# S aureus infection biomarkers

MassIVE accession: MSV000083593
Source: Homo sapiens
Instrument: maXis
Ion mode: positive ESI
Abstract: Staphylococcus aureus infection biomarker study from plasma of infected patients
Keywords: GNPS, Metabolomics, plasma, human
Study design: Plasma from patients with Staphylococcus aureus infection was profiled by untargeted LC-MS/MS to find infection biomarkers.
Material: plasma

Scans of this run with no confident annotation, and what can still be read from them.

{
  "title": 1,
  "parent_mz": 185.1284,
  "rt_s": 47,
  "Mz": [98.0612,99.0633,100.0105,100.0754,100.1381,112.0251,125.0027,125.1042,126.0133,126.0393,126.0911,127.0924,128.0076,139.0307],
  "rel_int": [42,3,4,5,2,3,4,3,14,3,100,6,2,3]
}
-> Likely N-[3-(2-oxopyrrolidin-1-yl)propyl]acetamide, CC(=O)NCCCN1CCCC1=O (C9H16N2O2, [M+H]+). A better scan would help confirm this. Confidence 0.73.
Structure candidates for C9H16N2O2 [M+H]+, most likely first: N-[3-(2-oxopyrrolidin-1-yl)propyl]acetamide, CC(=O)NCCCN1CCCC1=O, p=0.73 | none of these, p=0.27
Assigned peaks: 98.0612 C5H8NO+ | 100.0754 C5H10NO+ | 126.0911 C7H12NO+ (*CCCN1CCCC1=O)

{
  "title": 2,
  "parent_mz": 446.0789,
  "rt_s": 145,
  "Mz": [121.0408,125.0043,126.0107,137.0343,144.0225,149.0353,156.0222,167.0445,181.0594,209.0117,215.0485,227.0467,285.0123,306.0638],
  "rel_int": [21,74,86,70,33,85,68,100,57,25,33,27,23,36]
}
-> Likely formula C15H19N5O7S2 ([M+H]+, ion C15H20N5O7S2+). Confidence 0.87.
Assigned peaks: 121.0408 C6H5N2O+ | 125.0043 C4H3N3S+• | 137.0343 C6H5N2O2+ | 144.0225 C4H6N3OS+ | 149.0353 C7H5N2O2+ | 156.0222 C5H6N3OS+ | 167.0445 C7H7N2O3+ | 215.0485 C8H11N2O3S+ | 227.0467 C12H7N2O3+ | 285.0123 C9H9N4O3S2+

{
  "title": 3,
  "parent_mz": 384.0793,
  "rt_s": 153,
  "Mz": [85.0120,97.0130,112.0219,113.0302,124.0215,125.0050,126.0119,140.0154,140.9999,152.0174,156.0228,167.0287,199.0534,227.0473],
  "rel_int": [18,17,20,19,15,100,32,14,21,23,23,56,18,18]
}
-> Likely formula C14H17N5O4S2 ([M+H]+, ion C14H18N5O4S2+). Confidence 0.84.
Structure candidates for C14H17N5O4S2 [M+H]+, most likely first: COCC1=CSC2C(NC(=O)C(=NOC)c3csc(N)n3)C(=O)N2C1 (in silico), p=0.11 | none of these, p=0.89
Assigned peaks: 112.0219 C5H6NS+ | 124.0215 C6H6NS+ | 125.0050 C6H5OS+ | 126.0119 C4H4N3S+ | 140.0154 C4H4N4S+• | 140.9999 C6H5O2S+ | 152.0174 C7H6NOS+ | 156.0228 C5H6N3OS+ | 167.0287 C7H7N2OS+ | 199.0534 C8H11N2O2S+

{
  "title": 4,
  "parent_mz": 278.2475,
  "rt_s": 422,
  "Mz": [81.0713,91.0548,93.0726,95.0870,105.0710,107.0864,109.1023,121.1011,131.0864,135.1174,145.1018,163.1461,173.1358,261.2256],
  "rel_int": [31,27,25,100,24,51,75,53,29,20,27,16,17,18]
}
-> Composition C18H32NO+; not identified further. Confidence 0.94.
Assigned peaks: 91.0548 C7H7+ | 105.0710 C8H9+ | 107.0864 C8H11+ | 109.1023 C8H13+ | 121.1011 C9H13+ | 131.0864 C10H11+ | 135.1174 C10H15+ | 145.1018 C11H13+

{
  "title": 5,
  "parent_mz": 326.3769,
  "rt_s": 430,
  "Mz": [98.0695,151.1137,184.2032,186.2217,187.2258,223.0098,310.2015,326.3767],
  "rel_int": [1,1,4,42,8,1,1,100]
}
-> [M]+ of C22H48N; a weak lead is Didecyl-dimethylammonium, CCCCCCCCCC[N+](C)(C)CCCCCCCCCC or something close to it. Class: Organonitrogen compounds. A better scan would help confirm this. Confidence 0.67.
Structure candidates for C22H48N [M]+, most likely first: Didecyl-dimethylammonium, CCCCCCCCCC[N+](C)(C)CCCCCCCCCC, p=0.67 | dimethyl-bis(8-methylnonyl)azanium, CC(C)CCCCCCC[N+](C)(C)CCCCCCCC(C)C, p=0.03 | none of these, p=0.30
Assigned peaks: 186.2217 C12H28N+ | 326.3767 C22H48N+ (precursor)

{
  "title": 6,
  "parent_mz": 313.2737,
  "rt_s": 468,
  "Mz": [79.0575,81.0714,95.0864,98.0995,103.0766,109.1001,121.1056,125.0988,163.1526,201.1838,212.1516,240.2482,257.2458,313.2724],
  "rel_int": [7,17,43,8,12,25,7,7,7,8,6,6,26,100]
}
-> Best ion formula, uncertain: C19H37O3+. Another ion of the same compound would help confirm this.

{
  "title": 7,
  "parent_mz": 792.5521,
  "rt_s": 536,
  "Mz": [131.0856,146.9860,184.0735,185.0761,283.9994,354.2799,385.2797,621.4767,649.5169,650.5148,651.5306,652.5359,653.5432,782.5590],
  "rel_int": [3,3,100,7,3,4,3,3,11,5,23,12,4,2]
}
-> Composition C45H79NO8P+; not identified further. Class: Glycerophospholipids. A better scan would help confirm this. Confidence 0.94.
Assigned peaks: 184.0735 C5H15NO4P+

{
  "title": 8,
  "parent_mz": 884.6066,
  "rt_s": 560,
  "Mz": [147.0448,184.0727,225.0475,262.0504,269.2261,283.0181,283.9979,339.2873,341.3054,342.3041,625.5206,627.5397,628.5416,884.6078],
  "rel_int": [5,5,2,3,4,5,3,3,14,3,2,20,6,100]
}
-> Likely the lipid Hex2Cer 34:1;O2 (C46H87NO13, [M+Na]+). Another ion of the same compound would help confirm this. Confidence 0.80.
Assigned peaks: 147.0448 C9H7O2+ | 283.0181 C7H9NO11+• | 339.2873 C19H40NaO3+ | 341.3054 C21H41O3+ | 625.5206 C39H70NaO4+ | 884.6078 C46H87NNaO13+ (precursor)

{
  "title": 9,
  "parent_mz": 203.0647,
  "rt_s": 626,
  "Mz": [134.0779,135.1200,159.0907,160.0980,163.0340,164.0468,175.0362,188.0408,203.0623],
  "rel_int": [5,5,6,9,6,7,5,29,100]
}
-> Formula candidates: C11H11N2S+, score 0.29.
